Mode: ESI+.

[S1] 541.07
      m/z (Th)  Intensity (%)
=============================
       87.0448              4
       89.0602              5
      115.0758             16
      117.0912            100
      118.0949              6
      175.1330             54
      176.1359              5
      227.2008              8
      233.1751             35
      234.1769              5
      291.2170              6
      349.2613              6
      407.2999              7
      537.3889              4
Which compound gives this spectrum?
By mass alone: 117.0912 C6H13O2+, 115.0758 C6H11O2+, 89.0602 C4H9O2+. No formula scored well. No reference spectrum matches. RT = 571 s

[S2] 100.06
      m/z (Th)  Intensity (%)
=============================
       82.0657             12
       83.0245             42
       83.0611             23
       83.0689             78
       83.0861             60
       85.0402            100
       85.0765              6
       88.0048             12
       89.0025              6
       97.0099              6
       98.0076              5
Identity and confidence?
No formula scored well. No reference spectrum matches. RT = 575 s

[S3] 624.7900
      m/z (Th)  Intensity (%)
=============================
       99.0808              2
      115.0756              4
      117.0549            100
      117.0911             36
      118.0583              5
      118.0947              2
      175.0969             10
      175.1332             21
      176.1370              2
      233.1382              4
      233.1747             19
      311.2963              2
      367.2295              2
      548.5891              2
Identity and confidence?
By mass alone: 117.0911 C6H13O2+, 117.0549 C5H9O3+. No formula scored well. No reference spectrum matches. RT = 591 s

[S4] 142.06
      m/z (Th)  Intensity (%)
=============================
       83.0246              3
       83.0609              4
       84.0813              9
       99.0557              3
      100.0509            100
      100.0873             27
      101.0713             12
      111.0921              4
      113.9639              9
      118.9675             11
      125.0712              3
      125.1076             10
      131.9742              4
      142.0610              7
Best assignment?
No formula scored well. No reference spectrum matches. RT = 598 s

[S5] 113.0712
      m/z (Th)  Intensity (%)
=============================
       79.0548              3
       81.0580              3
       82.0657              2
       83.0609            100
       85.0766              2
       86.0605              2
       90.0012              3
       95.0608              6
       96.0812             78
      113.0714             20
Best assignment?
By mass alone: 95.0608 C5H7N2+, 83.0609 C4H7N2+. No formula scored well. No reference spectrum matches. RT = 611 s

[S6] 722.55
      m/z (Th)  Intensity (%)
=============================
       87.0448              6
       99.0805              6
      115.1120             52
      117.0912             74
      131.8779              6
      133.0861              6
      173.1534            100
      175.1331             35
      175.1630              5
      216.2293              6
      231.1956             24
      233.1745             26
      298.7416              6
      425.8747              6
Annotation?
By mass alone: 117.0912 C6H13O2+, 115.1120 C7H15O+, 99.0805 C6H11O+, 87.0448 C4H7O2+. No formula scored well. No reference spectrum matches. RT = 616 s

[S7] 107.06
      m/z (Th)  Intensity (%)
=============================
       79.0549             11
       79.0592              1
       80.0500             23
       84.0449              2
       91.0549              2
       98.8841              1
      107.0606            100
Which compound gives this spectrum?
By mass alone: 80.0500 C5H6N+, 79.0549 C6H7+. No formula scored well. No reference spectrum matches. RT = 628 s

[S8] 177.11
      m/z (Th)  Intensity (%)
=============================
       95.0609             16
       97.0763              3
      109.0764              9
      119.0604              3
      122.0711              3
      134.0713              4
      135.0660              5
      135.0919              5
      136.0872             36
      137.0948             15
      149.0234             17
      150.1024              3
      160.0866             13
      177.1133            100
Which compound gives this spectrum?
By mass alone: 109.0764 C6H9N2+, 97.0763 C5H9N2+, 95.0609 C5H7N2+. No formula scored well. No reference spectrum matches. RT = 669 s

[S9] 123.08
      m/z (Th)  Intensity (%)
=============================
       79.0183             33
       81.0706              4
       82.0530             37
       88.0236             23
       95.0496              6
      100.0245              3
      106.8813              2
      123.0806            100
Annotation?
By mass alone: 95.0496 C6H7O+, 81.0706 C6H9+, 79.0183 C5H3O+. No formula scored well. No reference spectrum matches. RT = 712 s

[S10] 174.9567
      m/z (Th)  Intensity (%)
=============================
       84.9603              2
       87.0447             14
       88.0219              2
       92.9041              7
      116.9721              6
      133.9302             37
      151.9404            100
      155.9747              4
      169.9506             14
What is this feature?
Reads as inorganic or metal-containing ion. RT = 714 s

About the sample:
Source: Homo sapiens
Mass spectrometer: Q Exactive
Sample: material: feces; method: Q Exactive
Study: AMG SeedGrant
MassIVE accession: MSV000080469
